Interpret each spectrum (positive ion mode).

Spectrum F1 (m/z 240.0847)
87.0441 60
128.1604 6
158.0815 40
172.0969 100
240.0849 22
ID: Ion formula probably C9H15NNaO5+. This ion alone may not settle the call. Observed at 2.2 min.
Fragment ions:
87.0441: C4H7O2+
158.0815: C7H12NO3+ (C2H3NaO2 lost)
172.0969: C8H14NO3+ (CHNaO2 lost)
240.0849: precursor

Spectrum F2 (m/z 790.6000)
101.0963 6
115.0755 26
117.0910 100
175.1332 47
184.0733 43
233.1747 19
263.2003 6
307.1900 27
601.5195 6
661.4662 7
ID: Fragments with one fitting formula: 117.0910 C6H13O2+, 115.0755 C6H11O2+, 101.0963 C6H13O+. Observed at 5.1 min.

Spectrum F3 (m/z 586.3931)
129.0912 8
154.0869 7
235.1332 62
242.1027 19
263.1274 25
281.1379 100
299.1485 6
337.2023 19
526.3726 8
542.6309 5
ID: Fragments with one fitting formula: 154.0869 C8H12NO2+, 129.0912 C7H13O2+. Candidate ion formulas, none certain: C31H56NO9+, score 0.09. Observed at 5.7 min.

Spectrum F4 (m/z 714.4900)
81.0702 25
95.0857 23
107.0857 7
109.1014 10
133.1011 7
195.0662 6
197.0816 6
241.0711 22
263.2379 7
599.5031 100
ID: Fragments with one fitting formula: 133.1011 C10H13+, 109.1014 C8H13+, 107.0857 C8H11+, 95.0857 C7H11+, 81.0702 C6H9+. Observed at 7.2 min.

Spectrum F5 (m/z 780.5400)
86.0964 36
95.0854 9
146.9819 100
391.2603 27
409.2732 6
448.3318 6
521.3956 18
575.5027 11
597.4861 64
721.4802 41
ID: Fragments with one fitting formula: 95.0854 C7H11+, 86.0964 C5H12N+. Observed at 7.3 min.

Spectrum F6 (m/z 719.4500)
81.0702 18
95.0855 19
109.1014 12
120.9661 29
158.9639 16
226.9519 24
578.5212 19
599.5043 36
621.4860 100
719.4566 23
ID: Fragments with one fitting formula: 109.1014 C8H13+, 95.0855 C7H11+, 81.0702 C6H9+. Observed at 7.7 min.

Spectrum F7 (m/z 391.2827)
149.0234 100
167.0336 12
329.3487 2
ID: Ion formula probably C22H40NaO4+. Observed at 8.0 min.

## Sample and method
MS platform: Q-Exactive
Run type: blank
Data set: Corn Time Laps II
